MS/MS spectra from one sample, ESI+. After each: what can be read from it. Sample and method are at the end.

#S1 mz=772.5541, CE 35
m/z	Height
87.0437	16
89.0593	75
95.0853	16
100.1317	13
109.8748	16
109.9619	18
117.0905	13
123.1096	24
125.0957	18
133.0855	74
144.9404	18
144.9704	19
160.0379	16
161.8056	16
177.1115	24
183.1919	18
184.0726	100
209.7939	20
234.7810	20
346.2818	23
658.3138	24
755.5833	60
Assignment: By mass alone: 133.0855 C6H13O3+, 125.0957 C8H13O+, 117.0905 C6H13O2+, 95.0853 C7H11+, 89.0593 C4H9O2+, 87.0437 C4H7O2+. It comes off at 3.1 min.

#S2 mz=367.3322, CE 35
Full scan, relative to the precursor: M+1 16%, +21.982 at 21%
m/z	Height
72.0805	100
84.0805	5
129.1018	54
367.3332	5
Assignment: C22H43N2O2+; most likely C22H42N2O2 as [M+H]+. No structure assigned. It comes off at 3.1 min.
Annotated peaks: 72.0805 C4H10N+; 84.0805 C5H10N+; 129.1018 C6H13N2O+; 367.3332 C22H43N2O2+ precursor
Ranked candidates for C22H42N2O2 [M+H]+: 0.14 CCCCCCCCCCCCCCCC(=O)NCC(=O)N1CCCC1 (in silico); 0.86 none of these

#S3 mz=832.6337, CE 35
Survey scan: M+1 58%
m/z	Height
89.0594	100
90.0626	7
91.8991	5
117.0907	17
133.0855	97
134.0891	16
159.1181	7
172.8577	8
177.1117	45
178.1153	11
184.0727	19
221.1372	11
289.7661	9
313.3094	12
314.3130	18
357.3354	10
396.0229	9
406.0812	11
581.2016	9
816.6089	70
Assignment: Tentatively CCCCCCCCCCCCCCCCOCCOCCOCCOCCOCCOCCOCCOCCOCCOCCOCCOCCOCCO or a related isomer (C42H86O14, [M+NH4]+). Likely class: Organooxygen compounds. It comes off at 3.0 min.
Annotated peaks: 89.0594 C4H9O2+; 117.0907 C6H13O2+; 133.0855 C6H13O3+; 177.1117 C8H17O4+; 184.0727 C9H12O4+•; 221.1372 C10H21O5+; 313.3094 C20H41O2+; 357.3354 C22H45O3+
Ranked candidates for C42H86O14 [M+NH4]+: 0.55 CCCCCCCCCCCCCCCCOCCOCCOCCOCCOCCOCCOCCOCCOCCOCCOCCOCCOCCO; 0.45 none of these

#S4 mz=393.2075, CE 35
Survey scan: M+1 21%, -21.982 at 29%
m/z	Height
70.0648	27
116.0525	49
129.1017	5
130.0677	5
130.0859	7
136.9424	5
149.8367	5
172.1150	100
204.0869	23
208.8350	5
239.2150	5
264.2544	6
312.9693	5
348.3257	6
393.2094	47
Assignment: C18H37N2OS3+; most likely C18H36N2OS3 as [M+H]+. No structure assigned. It comes off at 3.0 min.
Annotated peaks: 70.0648 C4H8N+; 116.0525 C5H10NS+; 129.1017 C6H13N2O+; 130.0677 C6H12NS+; 172.1150 C9H18NS+; 204.0869 C9H18NS2+ loss of C9H19NOS; 393.2094 C18H37N2OS3+ precursor
Ranked candidates for C18H36N2OS3 [M+H]+: 0.10 CCCCN(CCCC)C(=O)SSC(=S)N(CCCC)CCCC (in silico); 0.05 CCCCN(CCCC)C(=S)S(=O)C(=S)N(CCCC)CCCC (in silico); 0.85 none of these

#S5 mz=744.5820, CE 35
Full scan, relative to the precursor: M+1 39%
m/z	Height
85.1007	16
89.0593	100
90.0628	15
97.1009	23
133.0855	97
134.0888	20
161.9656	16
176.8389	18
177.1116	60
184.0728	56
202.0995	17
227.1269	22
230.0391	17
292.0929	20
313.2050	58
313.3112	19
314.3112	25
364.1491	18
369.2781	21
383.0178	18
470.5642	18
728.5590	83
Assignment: By mass alone: 133.0855 C6H13O3+, 97.1009 C7H13+, 89.0593 C4H9O2+, 85.1007 C6H13+. It comes off at 3.1 min.

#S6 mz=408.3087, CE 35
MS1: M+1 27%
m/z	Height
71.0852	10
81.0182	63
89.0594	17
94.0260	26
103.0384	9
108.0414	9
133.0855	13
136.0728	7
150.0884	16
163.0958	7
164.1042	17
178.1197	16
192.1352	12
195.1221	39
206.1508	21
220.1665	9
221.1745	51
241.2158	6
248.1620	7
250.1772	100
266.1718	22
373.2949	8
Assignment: Tentative composition C22H43NNaO4+. It comes off at 3.1 min.
Annotated peaks: 71.0852 C5H11+; 81.0182 CH5O4+; 94.0260 C3H5NNaO+; 103.0384 C4H7O3+; 108.0414 C4H7NNaO+; 136.0728 C6H11NNaO+; 150.0884 C7H13NNaO+; 163.0958 C7H15O4+; 164.1042 C8H15NNaO+; 178.1197 C9H17NNaO+; 192.1352 C10H19NNaO+; 206.1508 C11H21NNaO+; 220.1665 C12H23NNaO+ loss of C10H20O3; 221.1745 C11H25O4+ loss of C11H18NNa; 241.2158 C15H29O2+ loss of C7H14NNaO2; 248.1620 C13H23NNaO2+ loss of C9H20O2; 250.1772 C13H25NNaO2+ loss of C9H18O2; 266.1718 C13H25NNaO3+ loss of C9H18O

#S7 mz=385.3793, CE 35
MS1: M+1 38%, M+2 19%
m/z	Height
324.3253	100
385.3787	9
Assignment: Tentatively N,N-dimethyl-3-(octadecanoylamino)propan-1-amine oxide, CCCCCCCCCCCCCCCCCC(=O)NCCC[N+](C)(C)[O-] or a related isomer (C23H48N2O2, [M+H]+). This scan alone may not settle the call. It comes off at 3.0 min.
Annotated peaks: 324.3253 C21H42NO+ loss of C2H7NO; 385.3787 C23H49N2O2+ precursor
Ranked candidates for C23H48N2O2 [M+H]+: 0.50 N,N-dimethyl-3-(octadecanoylamino)propan-1-amine oxide, CCCCCCCCCCCCCCCCCC(=O)NCCC[N+](C)(C)[O-]; 0.04 CC(C)CCCCCCCCCCCCCCC(=O)NCCC[N+](C)(C)[O-]; 0.46 none of these

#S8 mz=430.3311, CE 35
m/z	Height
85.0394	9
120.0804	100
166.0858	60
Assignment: A weak lead: FA 18:1 amide of phenylalanine, C27H43NO3, [M+H]+. It comes off at 3.1 min.
Annotated peaks: 120.0804 C8H10N+; 166.0858 C9H12NO2+

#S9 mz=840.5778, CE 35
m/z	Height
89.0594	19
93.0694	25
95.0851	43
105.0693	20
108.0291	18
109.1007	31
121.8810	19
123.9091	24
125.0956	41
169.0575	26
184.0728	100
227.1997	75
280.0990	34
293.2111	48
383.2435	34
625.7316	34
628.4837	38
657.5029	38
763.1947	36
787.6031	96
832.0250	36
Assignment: By mass alone: 125.0956 C8H13O+, 109.1007 C8H13+, 105.0693 C8H9+, 95.0851 C7H11+, 93.0694 C7H9+, 89.0594 C4H9O2+. It comes off at 3.1 min.

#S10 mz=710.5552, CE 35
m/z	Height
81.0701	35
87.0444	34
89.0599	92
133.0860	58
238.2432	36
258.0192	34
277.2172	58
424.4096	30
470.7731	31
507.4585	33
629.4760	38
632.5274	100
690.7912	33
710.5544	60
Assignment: Tentative composition C41H76NO8+. The spectrum may be mixed. It comes off at 3.0 min.

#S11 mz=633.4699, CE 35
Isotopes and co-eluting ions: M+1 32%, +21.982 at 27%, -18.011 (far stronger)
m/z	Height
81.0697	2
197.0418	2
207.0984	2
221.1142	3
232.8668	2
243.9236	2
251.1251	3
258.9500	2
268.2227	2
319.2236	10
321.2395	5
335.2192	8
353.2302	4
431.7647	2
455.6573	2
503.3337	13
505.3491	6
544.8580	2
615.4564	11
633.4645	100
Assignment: Tentative composition C36H66NaO7+. This spectrum alone may not be enough to confirm it. It comes off at 3.1 min.
Annotated peaks: 81.0697 C6H9+; 197.0418 C7H10NaO5+; 207.0984 C10H16NaO3+; 221.1142 C11H18NaO3+; 251.1251 C12H20NaO4+; 319.2236 C18H32NaO3+; 321.2395 C18H34NaO3+; 353.2302 C20H33O5+; 503.3337 C28H48NaO6+ loss of C8H18O; 505.3491 C28H50NaO6+ loss of C8H16O; 615.4564 C36H64NaO6+ loss of H2O; 633.4645 C36H66NaO7+ precursor

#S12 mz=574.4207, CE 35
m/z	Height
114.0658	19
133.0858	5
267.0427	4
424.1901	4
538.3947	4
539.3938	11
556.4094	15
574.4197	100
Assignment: Tentative composition C33H56N3O5+. This scan alone may not settle the call. It comes off at 3.0 min.
Annotated peaks: 114.0658 C4H8N3O+; 556.4094 C33H54N3O4+ loss of H2O; 574.4197 C33H56N3O5+ precursor

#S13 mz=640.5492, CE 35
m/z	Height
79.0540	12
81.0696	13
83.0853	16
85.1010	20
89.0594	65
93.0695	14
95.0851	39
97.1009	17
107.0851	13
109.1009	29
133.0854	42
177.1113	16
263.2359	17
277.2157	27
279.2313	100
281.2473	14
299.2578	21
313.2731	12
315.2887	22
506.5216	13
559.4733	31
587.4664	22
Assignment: Tentative composition C38H74NO6+. The spectrum may be mixed. It comes off at 3.1 min.
Annotated peaks: 79.0540 C6H7+; 81.0696 C6H9+; 83.0853 C6H11+; 85.1010 C6H13+; 93.0695 C7H9+; 95.0851 C7H11+; 97.1009 C7H13+; 107.0851 C8H11+; 109.1009 C8H13+; 263.2359 C18H31O+; 277.2157 C18H29O2+; 279.2313 C18H31O2+; 281.2473 C18H33O2+; 299.2578 C18H35O3+; 313.2731 C19H37O3+; 315.2887 C19H39O3+
Ranked candidates for C38H70O6 [M+NH4]+: 0.15 CCCCCCC(O)CC=CCCCCCCCC(=O)OCCOC(=O)CCCCCCCC=CCC(O)CCCCCC; 0.85 none of these

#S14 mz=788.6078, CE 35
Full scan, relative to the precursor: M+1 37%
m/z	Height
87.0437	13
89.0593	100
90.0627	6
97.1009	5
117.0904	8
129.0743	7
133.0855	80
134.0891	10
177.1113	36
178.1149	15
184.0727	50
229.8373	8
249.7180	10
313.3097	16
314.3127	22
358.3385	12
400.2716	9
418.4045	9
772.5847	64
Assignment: By mass alone: 133.0855 C6H13O3+, 117.0904 C6H13O2+, 97.1009 C7H13+, 89.0593 C4H9O2+, 87.0437 C4H7O2+. It comes off at 3.0 min.

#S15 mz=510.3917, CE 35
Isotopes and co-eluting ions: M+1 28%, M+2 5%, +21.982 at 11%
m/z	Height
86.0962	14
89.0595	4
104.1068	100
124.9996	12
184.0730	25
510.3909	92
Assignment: Probably LPC O-18:0, C26H56NO6P, as [M+H]+. It comes off at 3.1 min.
Annotated peaks: 86.0962 C5H12N+; 104.1068 C5H14NO+; 124.9996 C2H6O4P+; 184.0730 C5H15NO4P+; 510.3909 C26H57NO6P+ precursor

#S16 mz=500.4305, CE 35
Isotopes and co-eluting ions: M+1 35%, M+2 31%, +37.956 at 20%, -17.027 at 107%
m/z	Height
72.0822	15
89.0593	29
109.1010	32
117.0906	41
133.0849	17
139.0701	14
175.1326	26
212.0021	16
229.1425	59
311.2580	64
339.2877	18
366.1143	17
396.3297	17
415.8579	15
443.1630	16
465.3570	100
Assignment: Tentative composition C29H58NO5+. This scan alone may not settle the call. It comes off at 3.0 min.
Annotated peaks: 109.1010 C8H13+; 117.0906 C6H13O2+; 175.1326 C9H19O3+; 229.1425 C12H21O4+; 311.2580 C19H35O3+ loss of C10H23NO2; 339.2877 C21H39O3+ loss of C8H19NO2

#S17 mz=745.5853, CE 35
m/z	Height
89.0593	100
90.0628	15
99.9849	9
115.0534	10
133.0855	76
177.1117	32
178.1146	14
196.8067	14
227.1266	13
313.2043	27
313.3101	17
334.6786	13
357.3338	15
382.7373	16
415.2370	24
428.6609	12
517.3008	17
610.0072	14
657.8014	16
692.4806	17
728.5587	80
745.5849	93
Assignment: Tentative composition C38H82NO12+. What was isolated is the M+1 isotope of that ion. It comes off at 3.0 min.

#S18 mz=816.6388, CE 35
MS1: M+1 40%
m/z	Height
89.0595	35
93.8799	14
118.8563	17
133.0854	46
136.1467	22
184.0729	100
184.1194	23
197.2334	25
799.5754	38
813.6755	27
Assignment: By mass alone: 133.0854 C6H13O3+, 89.0595 C4H9O2+. It comes off at 3.0 min.

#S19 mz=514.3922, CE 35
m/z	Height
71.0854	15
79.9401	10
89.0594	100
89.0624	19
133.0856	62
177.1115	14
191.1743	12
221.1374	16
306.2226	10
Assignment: C25H56NO9+; most likely C25H52O9 as [M+NH4]+. No structure assigned. Likely class: Organooxygen compounds. This scan alone may not settle the call. It comes off at 3.1 min.
Annotated peaks: 71.0854 C5H11+; 89.0594 C4H9O2+; 133.0856 C6H13O3+; 177.1115 C8H17O4+; 221.1374 C10H21O5+
Ranked candidates for C25H52O9 [M+NH4]+: 0.44 CCCCCCCCCOCCOCCOCCOCCOCCOCCOCCOCCO; 0.56 none of these

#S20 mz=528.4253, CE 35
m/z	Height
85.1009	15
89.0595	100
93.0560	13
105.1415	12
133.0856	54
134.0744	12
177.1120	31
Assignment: By mass alone: 133.0856 C6H13O3+, 89.0595 C4H9O2+, 85.1009 C6H13+. Ranked ion formulas (unconfirmed): C30H58NO6+ (72% of fragment height). The spectrum may be mixed. It comes off at 2.9 min.

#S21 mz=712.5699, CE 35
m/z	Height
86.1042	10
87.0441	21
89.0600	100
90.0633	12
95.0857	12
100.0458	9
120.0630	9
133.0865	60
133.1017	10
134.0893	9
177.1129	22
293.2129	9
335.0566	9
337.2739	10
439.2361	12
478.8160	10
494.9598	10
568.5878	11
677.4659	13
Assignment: By mass alone: 95.0857 C7H11+, 89.0600 C4H9O2+, 87.0441 C4H7O2+. The spectrum may be mixed. It comes off at 3.0 min.

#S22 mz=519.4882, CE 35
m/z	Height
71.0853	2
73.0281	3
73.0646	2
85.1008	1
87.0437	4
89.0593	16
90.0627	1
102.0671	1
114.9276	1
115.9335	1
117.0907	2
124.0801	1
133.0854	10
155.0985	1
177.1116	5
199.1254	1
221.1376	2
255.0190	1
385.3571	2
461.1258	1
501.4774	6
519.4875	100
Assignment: Mass differences fit H2O to 501.4774. By mass alone: 133.0854 C6H13O3+, 117.0907 C6H13O2+, 89.0593 C4H9O2+, 87.0437 C4H7O2+, 85.1008 C6H13+, 73.0646 C4H9O+, 73.0281 C3H5O2+, 71.0853 C5H11+. The spectrum may be mixed. It comes off at 3.0 min.

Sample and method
Instrument: Obitrap ID-X Tribrid
Study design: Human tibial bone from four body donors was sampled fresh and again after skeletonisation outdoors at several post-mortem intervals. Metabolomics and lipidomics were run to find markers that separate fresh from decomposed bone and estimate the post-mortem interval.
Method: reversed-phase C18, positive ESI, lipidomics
Run type: pooled QC
Sample: material: Bone
Title: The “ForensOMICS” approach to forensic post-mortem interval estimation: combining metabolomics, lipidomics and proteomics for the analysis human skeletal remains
